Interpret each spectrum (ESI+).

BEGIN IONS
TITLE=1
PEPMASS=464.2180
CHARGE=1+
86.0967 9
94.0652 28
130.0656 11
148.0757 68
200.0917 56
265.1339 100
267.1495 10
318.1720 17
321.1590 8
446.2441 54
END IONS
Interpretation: Ranked ion formulas (unconfirmed): C26H30N3O5+, score 0.68. The first would be C26H29N3O5 as [M+H]+. Assuming C26H30N3O5+: main product ions: 321.1590 C20H21N2O2+, 267.1495 C17H19N2O+, 265.1339 C17H17N2O+, 200.0917 C9H14NO4+, 148.0757 C9H10NO+, 130.0656 C9H8N+, 94.0652 C6H8N+, 86.0967 C5H12N+. Eluted at 218 s.

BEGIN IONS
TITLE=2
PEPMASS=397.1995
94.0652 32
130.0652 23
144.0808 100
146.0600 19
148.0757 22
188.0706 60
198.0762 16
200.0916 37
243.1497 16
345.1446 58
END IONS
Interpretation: Small ions: 144.0808 C10H10N+, 130.0652 C9H8N+, 94.0652 C6H8N+. Eluted at 219 s.

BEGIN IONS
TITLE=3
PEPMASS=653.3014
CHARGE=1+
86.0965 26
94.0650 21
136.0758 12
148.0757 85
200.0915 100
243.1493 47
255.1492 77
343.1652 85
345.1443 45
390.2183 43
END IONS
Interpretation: Small ions: 136.0758 C8H10NO+, 94.0650 C6H8N+, 86.0965 C5H12N+. Eluted at 224 s.

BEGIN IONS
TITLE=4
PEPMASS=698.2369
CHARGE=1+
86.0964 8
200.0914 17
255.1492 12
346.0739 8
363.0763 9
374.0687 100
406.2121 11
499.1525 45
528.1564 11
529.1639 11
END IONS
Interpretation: Small ions: 86.0964 C5H12N+. Eluted at 224 s.

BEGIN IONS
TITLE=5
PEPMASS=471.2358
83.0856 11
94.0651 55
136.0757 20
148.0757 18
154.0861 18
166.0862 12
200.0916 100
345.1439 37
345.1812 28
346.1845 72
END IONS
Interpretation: Small ions: 154.0861 C8H12NO2+, 136.0757 C8H10NO+, 94.0651 C6H8N+, 83.0856 C6H11+. Eluted at 225 s.

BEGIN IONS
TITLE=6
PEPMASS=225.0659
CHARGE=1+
72.0811 11
81.0700 3
94.0652 3
154.0856 3
165.1274 3
183.1163 4
197.0710 28 C12H9N2O+ loss of CO
197.1321 2
207.1168 2
225.0660 100 C13H9N2O2+ (precursor)
END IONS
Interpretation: Ion C13H9N2O2+, likely [M+H]+ of C13H8N2O2; structure open. Eluted at 225 s.

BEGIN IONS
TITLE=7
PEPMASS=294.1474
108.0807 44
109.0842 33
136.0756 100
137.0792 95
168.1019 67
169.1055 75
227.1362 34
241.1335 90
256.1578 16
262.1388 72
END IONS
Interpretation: Small ions: 136.0756 C8H10NO+, 108.0807 C7H10N+. Eluted at 228 s.

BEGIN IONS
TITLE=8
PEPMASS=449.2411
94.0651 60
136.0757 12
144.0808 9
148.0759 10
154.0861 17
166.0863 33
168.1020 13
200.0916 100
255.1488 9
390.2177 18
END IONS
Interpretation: Small ions: 168.1020 C9H14NO2+, 166.0863 C9H12NO2+, 154.0861 C8H12NO2+, 144.0808 C10H10N+, 136.0757 C8H10NO+, 94.0651 C6H8N+. Ranked ion formulas (unconfirmed): C25H34N2NaO4+, score 0.10. Eluted at 229 s.

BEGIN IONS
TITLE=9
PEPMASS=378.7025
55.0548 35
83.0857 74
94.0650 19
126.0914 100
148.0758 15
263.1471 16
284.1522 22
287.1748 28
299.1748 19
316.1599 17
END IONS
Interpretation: Small ions: 126.0914 C7H12NO+, 94.0650 C6H8N+, 83.0857 C6H11+, 55.0548 C4H7+. Eluted at 230 s.

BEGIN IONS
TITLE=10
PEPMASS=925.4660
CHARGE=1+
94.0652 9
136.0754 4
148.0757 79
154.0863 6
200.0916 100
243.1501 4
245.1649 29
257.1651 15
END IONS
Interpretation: Small ions: 154.0863 C8H12NO2+, 94.0652 C6H8N+. Eluted at 232 s.

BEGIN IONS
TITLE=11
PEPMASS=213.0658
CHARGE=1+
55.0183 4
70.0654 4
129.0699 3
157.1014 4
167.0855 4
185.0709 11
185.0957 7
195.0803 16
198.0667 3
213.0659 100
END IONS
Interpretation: Ion formula probably C12H9N2O2+. The call may need more than this one scan. Eluted at 236 s.

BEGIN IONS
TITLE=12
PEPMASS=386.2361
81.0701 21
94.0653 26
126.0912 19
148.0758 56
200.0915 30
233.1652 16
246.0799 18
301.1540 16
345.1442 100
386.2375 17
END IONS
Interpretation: Small ions: 126.0912 C7H12NO+, 94.0653 C6H8N+, 81.0701 C6H9+. Eluted at 237 s.

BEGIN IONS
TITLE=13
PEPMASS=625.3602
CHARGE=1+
94.0652 12 C6H8N+
148.0756 23 C9H10NO+
200.0914 34 C9H14NO4+
267.1490 16 C17H19N2O+
285.1605 12 C17H21N2O2+
301.1547 33 C17H21N2O3+
343.1658 33 C19H23N2O4+
344.1732 100 C19H24N2O4+•
468.2492 89 C26H34N3O5+ loss of C8H15NO2
593.3330 37 C33H45N4O6+ loss of CH4O
END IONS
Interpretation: Ion C34H49N4O7+, likely [M+H]+ of C34H48N4O7; structure open. Class: Tetrapyrroles and derivatives. A better scan would help confirm this. Eluted at 238 s.

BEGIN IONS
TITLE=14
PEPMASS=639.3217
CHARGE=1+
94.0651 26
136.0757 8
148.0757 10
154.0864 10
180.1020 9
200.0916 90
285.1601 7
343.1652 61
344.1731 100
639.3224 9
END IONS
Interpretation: Small ions: 154.0864 C8H12NO2+, 136.0757 C8H10NO+, 94.0651 C6H8N+. Ranked ion formulas (unconfirmed): C42H43N2O4+, score 0.22. Eluted at 240 s.

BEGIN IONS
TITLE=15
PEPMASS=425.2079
72.0811 20 C4H10N+
94.0651 26 C6H8N+
127.0322 13
148.0756 16 C9H10NO+
200.0915 30 C9H14NO4+
243.1495 15 C15H19N2O+ loss of C9H10O4
267.1493 52 C17H19N2O+ loss of C7H10O4
268.1525 100
300.1791 12
425.2071 25 C24H29N2O5+ (precursor)
END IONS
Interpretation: Ion formula probably C24H29N2O5+. A better scan would help confirm this. Eluted at 244 s.
Chance of each structure for C24H28N2O5 [M+H]+: COc1cc(C=CC(=O)NCCCCCNC(=O)C=Cc2ccc(O)cc2)ccc1O (in silico), p=0.12; not listed, p=0.88

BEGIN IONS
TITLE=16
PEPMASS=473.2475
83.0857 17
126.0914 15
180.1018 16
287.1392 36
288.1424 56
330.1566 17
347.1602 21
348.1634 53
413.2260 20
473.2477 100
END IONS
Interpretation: Neutral losses: C2H4O2 to 413.2260. Small ions: 126.0914 C7H12NO+, 83.0857 C6H11+. Ranked ion formulas (unconfirmed): C26H37N2O4S+, score 0.13. Eluted at 245 s.

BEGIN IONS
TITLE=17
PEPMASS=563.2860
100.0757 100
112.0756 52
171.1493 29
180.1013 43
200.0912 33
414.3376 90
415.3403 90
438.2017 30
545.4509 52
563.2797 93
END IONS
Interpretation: Small ions: 171.1493 C9H19N2O+, 112.0756 C6H10NO+, 100.0757 C5H10NO+. Eluted at 249 s.

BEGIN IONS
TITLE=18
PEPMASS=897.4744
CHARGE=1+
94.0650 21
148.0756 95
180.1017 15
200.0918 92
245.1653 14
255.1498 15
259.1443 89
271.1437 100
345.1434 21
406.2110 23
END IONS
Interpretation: Small ions: 94.0650 C6H8N+. Eluted at 252 s.

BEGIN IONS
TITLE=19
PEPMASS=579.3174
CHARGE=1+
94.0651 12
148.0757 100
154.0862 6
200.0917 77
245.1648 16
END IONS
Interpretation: Small ions: 154.0862 C8H12NO2+, 94.0651 C6H8N+. Ranked ion formulas (unconfirmed): C32H43N4O6+, score 0.20. Eluted at 256 s.

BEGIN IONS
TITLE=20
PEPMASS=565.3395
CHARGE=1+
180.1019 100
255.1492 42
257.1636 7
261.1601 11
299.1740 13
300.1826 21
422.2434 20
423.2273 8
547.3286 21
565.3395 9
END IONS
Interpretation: Neutral losses: H2O to 547.3286. Eluted at 258 s.

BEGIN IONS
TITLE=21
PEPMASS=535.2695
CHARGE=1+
55.0547 8 C4H7+
83.0856 15 C6H11+
126.0913 9 C7H12NO+
245.1071 4 C17H13N2+
247.1230 10 C17H15N2+
293.1283 42 C18H17N2O2+
350.1653 5 C24H20N3+ loss of C9H15NO3
409.1786 4
410.1861 100 C26H24N3O2+ loss of C7H11NO
535.2698 59 C33H35N4O3+ (precursor)
END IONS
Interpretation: Ion formula probably C33H35N4O3+. Eluted at 259 s.

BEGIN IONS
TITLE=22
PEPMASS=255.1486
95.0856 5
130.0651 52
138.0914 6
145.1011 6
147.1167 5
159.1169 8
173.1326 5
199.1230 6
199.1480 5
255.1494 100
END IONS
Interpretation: Small ions: 173.1326 C13H17+, 159.1169 C12H15+, 147.1167 C11H15+, 145.1011 C11H13+, 138.0914 C8H12NO+, 130.0651 C9H8N+, 95.0856 C7H11+. Ranked ion formulas (unconfirmed): C16H19N2O+, score 0.20. Eluted at 260 s.

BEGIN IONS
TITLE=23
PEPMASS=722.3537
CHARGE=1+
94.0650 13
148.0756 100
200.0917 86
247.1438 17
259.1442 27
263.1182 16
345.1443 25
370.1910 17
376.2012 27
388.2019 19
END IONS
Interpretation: Small ions: 94.0650 C6H8N+. Eluted at 262 s.

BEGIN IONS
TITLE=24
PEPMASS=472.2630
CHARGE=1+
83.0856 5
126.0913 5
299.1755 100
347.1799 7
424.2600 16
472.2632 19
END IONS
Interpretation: Ion formula probably C24H39O9+. The selected precursor is its M+1 isotope peak. Eluted at 263 s.

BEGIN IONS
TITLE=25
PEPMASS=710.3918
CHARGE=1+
148.0758 11 C9H10NO+
180.1017 7 C10H14NO2+
200.0917 12 C9H14NO4+
293.1295 6 C18H17N2O2+
331.1649 18 C18H23N2O4+
343.1653 100 C19H23N2O4+
451.1319 8
456.2487 8 C25H34N3O5+
468.2518 6
585.3078 14 C34H41N4O5+ loss of C7H11NO
END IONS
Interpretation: Ion formula probably C41H52N5O6+. Eluted at 264 s.

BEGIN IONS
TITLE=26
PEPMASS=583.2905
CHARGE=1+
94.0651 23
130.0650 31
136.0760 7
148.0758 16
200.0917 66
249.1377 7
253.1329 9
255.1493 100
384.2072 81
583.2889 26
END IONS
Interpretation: Small ions: 136.0760 C8H10NO+, 130.0650 C9H8N+, 94.0651 C6H8N+. Eluted at 264 s.

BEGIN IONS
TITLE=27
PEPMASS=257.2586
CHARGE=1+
69.0702 6 C5H9+ loss of C10H24N2O
72.0811 52 C4H10N+ loss of C11H23NO
81.0700 5 C6H9+ loss of C9H24N2O
95.0855 21 C7H11+ loss of C8H22N2O
151.1481 4
240.2322 100 C15H30NO+ loss of NH3
257.2587 56 C15H33N2O+ (precursor)
END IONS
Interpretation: A weak lead: FA 11:0 amide of putrescine, C15H32N2O, [M+H]+. Eluted at 266 s.

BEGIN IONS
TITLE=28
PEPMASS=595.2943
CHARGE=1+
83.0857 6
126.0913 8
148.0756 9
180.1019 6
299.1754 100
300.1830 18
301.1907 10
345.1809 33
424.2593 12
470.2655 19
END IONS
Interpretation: Small ions: 126.0913 C7H12NO+, 83.0857 C6H11+. Eluted at 267 s.

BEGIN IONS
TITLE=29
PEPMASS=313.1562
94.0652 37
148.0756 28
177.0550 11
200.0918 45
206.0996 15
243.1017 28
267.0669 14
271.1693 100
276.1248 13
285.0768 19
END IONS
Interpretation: Ion formula probably C18H26KO2+. This ion alone may not settle the call. Eluted at 267 s.

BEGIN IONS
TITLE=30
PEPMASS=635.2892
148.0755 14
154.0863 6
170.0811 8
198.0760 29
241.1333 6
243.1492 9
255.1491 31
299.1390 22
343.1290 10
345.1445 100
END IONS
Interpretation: Small ions: 170.0811 C8H12NO3+, 154.0863 C8H12NO2+. Eluted at 268 s.

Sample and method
Source given for the study: environmental samples
MS platform: Q Exactive
Study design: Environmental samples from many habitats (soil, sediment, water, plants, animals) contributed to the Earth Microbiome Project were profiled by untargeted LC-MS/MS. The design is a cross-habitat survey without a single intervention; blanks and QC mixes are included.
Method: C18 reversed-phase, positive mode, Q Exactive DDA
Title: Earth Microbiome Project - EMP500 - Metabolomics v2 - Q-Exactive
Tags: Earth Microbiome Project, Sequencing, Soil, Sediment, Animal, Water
